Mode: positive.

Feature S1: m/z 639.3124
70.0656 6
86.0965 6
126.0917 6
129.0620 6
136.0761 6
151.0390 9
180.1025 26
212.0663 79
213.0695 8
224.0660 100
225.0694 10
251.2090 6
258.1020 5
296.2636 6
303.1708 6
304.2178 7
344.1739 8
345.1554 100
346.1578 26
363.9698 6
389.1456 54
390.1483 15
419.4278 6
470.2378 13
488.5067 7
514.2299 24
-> Low-mass fragments fit 136.0761 C8H10NO+, 126.0917 C7H12NO+, 86.0965 C5H12N+, 70.0656 C4H8N+. Retention 203 s.

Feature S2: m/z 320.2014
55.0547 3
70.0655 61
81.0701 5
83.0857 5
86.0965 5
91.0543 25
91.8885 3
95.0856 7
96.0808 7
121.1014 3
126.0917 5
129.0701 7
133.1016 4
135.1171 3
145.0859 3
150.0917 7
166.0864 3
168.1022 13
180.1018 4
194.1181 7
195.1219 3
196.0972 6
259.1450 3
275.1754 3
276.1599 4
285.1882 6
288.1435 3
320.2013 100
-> Ranked ion formulas (unconfirmed): C22H26NO+, score 0.64. Top candidate: [M+H]+ of C22H25NO. Under C22H26NO+: assigned ions: 150.0917 C9H12NO+, 135.1171 C10H15+, 133.1016 C10H13+, 129.0701 C10H9+, 126.0917 C7H12NO+, 121.1014 C9H13+, 96.0808 C6H10N+, 95.0856 C7H11+, 91.0543 C7H7+, 86.0965 C5H12N+, 83.0857 C6H11+, 81.0701 C6H9+, 70.0655 C4H8N+, 55.0547 C4H7+. Retention 208 s.

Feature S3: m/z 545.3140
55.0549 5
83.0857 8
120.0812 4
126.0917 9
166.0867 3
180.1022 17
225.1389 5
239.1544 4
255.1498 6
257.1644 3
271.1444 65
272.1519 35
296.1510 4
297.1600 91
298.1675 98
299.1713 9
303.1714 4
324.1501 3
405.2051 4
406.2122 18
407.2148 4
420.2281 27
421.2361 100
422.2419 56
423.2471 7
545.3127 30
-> Low-mass fragments fit 126.0917 C7H12NO+, 83.0857 C6H11+, 55.0549 C4H7+. Retention 210 s.

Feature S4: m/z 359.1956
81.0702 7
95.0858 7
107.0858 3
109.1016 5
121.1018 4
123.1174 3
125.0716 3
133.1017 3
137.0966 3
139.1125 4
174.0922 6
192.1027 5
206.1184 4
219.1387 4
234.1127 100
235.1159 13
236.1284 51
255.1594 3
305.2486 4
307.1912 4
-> Low-mass fragments fit 95.0858 C7H11+, 81.0702 C6H9+. Retention 211 s.

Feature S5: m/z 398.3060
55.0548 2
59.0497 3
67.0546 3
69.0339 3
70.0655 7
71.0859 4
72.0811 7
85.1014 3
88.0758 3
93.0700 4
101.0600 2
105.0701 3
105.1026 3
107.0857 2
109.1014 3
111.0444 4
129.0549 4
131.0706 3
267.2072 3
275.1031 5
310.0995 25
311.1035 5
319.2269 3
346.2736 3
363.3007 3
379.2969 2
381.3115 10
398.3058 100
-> Low-mass fragments fit 131.0706 C6H11O3+, 129.0549 C6H9O3+, 111.0444 C6H7O2+, 109.1014 C8H13+, 107.0857 C8H11+, 105.1026 C4H13N2O+, 105.0701 C8H9+, 101.0600 C5H9O2+, 93.0700 C7H9+, 88.0758 C4H10NO+, 85.1014 C6H13+, 72.0811 C4H10N+, 71.0859 C5H11+, 70.0655 C4H8N+, 69.0339 C4H5O+, 67.0546 C5H7+, 59.0497 C3H7O+, 55.0548 C4H7+. Commonly read as 70.0655 (proline immonium), though other structures fit. Retention 207 s.

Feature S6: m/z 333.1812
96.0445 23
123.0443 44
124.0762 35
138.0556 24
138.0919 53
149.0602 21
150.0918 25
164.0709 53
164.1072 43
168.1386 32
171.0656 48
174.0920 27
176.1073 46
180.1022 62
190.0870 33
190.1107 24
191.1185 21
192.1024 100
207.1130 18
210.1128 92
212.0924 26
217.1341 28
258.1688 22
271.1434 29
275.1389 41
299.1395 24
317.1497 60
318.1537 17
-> Best ion formula, uncertain: C18H25N2O4+. Confidence 0.61. Retention 211 s.
Peaks: m/z 96.0445 C5H6NO+; m/z 123.0443 C7H7O2+; m/z 124.0762 C7H10NO+; m/z 138.0556 C7H8NO2+; m/z 138.0919 C8H12NO+; m/z 149.0602 C9H9O2+; m/z 150.0918 C9H12NO+; m/z 164.0709 C9H10NO2+; m/z 164.1072 C10H14NO+; m/z 168.1386 C10H18NO+; m/z 171.0656 C8H11O4+; m/z 174.0920 C11H12NO+; m/z 176.1073 C11H14NO+; m/z 180.1022 C10H14NO2+; m/z 190.0870 C11H12NO2+; m/z 190.1107 C11H14N2O+•; m/z 191.1185 C11H15N2O+; m/z 192.1024 C11H14NO2+; m/z 207.1130 C11H15N2O2+; m/z 210.1128 C11H16NO3+; m/z 212.0924 C10H14NO4+; m/z 217.1341 C13H17N2O+; m/z 275.1389 C15H19N2O3+ loss of C3H6O; m/z 299.1395 C17H19N2O3+ loss of CH6O; m/z 317.1497 C17H21N2O4+ loss of CH4

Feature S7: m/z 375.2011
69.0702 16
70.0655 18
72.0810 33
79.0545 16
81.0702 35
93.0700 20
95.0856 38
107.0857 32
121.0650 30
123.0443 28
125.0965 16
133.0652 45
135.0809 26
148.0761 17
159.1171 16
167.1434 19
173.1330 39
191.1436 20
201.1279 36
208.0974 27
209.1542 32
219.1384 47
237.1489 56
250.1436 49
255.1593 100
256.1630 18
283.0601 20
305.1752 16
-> Low-mass fragments fit 173.1330 C13H17+, 167.1434 C11H19O+, 159.1171 C12H15+, 135.0809 C9H11O+, 125.0965 C8H13O+, 123.0443 C7H7O2+, 121.0650 C8H9O+, 107.0857 C8H11+, 95.0856 C7H11+, 93.0700 C7H9+, 81.0702 C6H9+, 79.0545 C6H7+, 72.0810 C4H10N+, 70.0655 C4H8N+, 69.0702 C5H9+. Commonly read as 70.0655 (proline immonium), though other structures fit. Retention 217 s.

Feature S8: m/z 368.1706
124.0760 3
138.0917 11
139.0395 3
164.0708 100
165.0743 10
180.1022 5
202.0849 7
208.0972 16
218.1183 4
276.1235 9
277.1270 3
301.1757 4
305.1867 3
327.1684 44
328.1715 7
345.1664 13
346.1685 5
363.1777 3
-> Best ion formula, uncertain: C18H26NO7+. Confidence 0.53. Retention 210 s.
Peaks: m/z 138.0917 C8H12NO+; m/z 164.0708 C9H10NO2+; m/z 180.1022 C10H14NO2+; m/z 208.0972 C11H14NO3+; m/z 218.1183 C13H16NO2+; m/z 276.1235 C15H18NO4+ loss of C3H8O3; m/z 327.1684 C16H25NO6+•

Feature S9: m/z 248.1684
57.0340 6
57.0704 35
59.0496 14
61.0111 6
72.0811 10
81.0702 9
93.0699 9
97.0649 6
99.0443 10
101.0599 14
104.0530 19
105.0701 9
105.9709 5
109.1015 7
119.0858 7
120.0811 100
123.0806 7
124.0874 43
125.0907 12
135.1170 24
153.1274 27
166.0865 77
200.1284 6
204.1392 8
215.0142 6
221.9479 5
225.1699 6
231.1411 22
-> Best ion formula, uncertain: C12H26NO2S+. A better scan would help confirm this. Confidence 0.88. Retention 216 s.
Peaks: m/z 57.0340 C3H5O+; m/z 57.0704 C4H9+; m/z 59.0496 C3H7O+; m/z 61.0111 C2H5S+; m/z 81.0702 C6H9+; m/z 93.0699 C7H9+; m/z 97.0649 C6H9O+; m/z 99.0443 C5H7O2+; m/z 101.0599 C5H9O2+; m/z 105.0701 C8H9+; m/z 109.1015 C8H13+; m/z 119.0858 C9H11+; m/z 123.0806 C8H11O+; m/z 135.1170 C10H15+; m/z 153.1274 C10H17O+ loss of C2H9NOS; m/z 231.1411 C12H23O2S+ loss of NH3

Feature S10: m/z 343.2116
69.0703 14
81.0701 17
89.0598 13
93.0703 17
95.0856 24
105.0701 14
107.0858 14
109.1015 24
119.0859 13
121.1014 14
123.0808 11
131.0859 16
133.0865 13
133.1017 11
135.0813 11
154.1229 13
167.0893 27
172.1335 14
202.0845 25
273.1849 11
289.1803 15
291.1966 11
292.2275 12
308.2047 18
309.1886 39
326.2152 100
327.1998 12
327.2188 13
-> Best ion formula, uncertain: C18H31O6+. Confidence 0.53. Retention 215 s.
Peaks: m/z 69.0703 C5H9+; m/z 81.0701 C6H9+; m/z 89.0598 C4H9O2+; m/z 93.0703 C7H9+; m/z 95.0856 C7H11+; m/z 105.0701 C8H9+; m/z 107.0858 C8H11+; m/z 109.1015 C8H13+; m/z 119.0859 C9H11+; m/z 121.1014 C9H13+; m/z 123.0808 C8H11O+; m/z 131.0859 C10H11+; m/z 133.0865 C6H13O3+; m/z 133.1017 C10H13+; m/z 135.0813 C9H11O+; m/z 289.1803 C18H25O3+ loss of 3 H2O

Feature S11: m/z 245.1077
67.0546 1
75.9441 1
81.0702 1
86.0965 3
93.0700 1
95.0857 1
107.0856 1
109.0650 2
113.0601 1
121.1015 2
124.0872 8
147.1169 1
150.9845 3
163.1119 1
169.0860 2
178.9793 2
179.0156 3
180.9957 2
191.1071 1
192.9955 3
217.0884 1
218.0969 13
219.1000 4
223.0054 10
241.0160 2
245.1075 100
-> Best ion formula, uncertain: C17H13N2+. A better scan would help confirm this. Retention 204 s.

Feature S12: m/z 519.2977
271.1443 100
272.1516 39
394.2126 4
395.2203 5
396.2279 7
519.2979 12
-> Ranked ion formulas (unconfirmed): C30H39N4O4+, score 0.08. Retention 201 s.

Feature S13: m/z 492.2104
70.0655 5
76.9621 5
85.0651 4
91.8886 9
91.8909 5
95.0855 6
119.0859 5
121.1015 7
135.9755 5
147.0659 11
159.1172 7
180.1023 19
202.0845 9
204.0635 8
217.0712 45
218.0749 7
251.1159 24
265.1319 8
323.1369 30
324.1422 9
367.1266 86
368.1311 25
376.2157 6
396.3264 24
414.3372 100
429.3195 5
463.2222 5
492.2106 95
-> Best ion formula, uncertain: C25H31N3NaO6+. Confidence 0.54. Retention 213 s.
Peaks: m/z 70.0655 C4H8N+; m/z 85.0651 C5H9O+; m/z 95.0855 C7H11+; m/z 119.0859 C9H11+; m/z 121.1015 C9H13+; m/z 147.0659 C6H11O4+; m/z 159.1172 C12H15+; m/z 180.1023 C10H14NO2+; m/z 202.0845 C10H13NNaO2+; m/z 204.0635 C9H11NNaO3+; m/z 217.0712 C9H13O6+; m/z 251.1159 C14H16N2NaO+; m/z 265.1319 C15H18N2NaO+; m/z 323.1369 C17H20N2NaO3+; m/z 367.1266 C18H20N2NaO5+; m/z 492.2106 precursor

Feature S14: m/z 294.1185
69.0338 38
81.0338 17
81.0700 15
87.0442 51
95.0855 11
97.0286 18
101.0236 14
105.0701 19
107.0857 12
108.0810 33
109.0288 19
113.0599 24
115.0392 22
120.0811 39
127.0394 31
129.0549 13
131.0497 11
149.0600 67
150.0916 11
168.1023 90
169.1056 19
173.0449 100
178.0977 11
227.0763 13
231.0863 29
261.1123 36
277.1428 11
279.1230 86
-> Best ion formula, uncertain: C11H20NO8+. Confidence 0.72. Retention 207 s.
Peaks: m/z 69.0338 C4H5O+; m/z 81.0338 C5H5O+; m/z 81.0700 C6H9+; m/z 87.0442 C4H7O2+; m/z 95.0855 C7H11+; m/z 97.0286 C5H5O2+; m/z 101.0236 C4H5O3+; m/z 105.0701 C8H9+; m/z 107.0857 C8H11+; m/z 108.0810 C7H10N+; m/z 109.0288 C6H5O2+; m/z 113.0599 C6H9O2+; m/z 115.0392 C5H7O3+; m/z 120.0811 C8H10N+; m/z 127.0394 C6H7O3+; m/z 129.0549 C6H9O3+; m/z 131.0497 C9H7O+; m/z 149.0600 C9H9O2+; m/z 150.0916 C9H12NO+; m/z 168.1023 C9H14NO2+; m/z 173.0449 C7H9O5+; m/z 227.0763 C7H15O8+ loss of C4H5N; m/z 231.0863 C10H15O6+ loss of CH5NO2
Chance of each structure for C11H16O8 [M+NH4]+: 0.25 Ranunculin, O=C1C=CC(COC2OC(CO)C(O)C(O)C2O)O1; 0.75 not listed

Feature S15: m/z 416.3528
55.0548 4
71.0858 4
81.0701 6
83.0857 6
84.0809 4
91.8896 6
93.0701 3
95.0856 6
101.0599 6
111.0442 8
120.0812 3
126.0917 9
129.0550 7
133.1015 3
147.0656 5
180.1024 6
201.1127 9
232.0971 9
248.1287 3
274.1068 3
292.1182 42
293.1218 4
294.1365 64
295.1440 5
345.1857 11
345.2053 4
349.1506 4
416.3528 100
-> Best ion formula, uncertain: C27H46NO2+. Much of the strong signal is not assigned to this ion. Retention 212 s.

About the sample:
Species: Homo sapiens
Instrument: Q Exactive
Preparation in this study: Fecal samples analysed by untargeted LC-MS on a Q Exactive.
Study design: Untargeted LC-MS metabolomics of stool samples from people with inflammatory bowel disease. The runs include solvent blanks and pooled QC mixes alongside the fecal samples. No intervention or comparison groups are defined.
Clinical group: inflammatory bowel disease
Material: feces
Project: IBD Stool Samples Metabolomics
Accession: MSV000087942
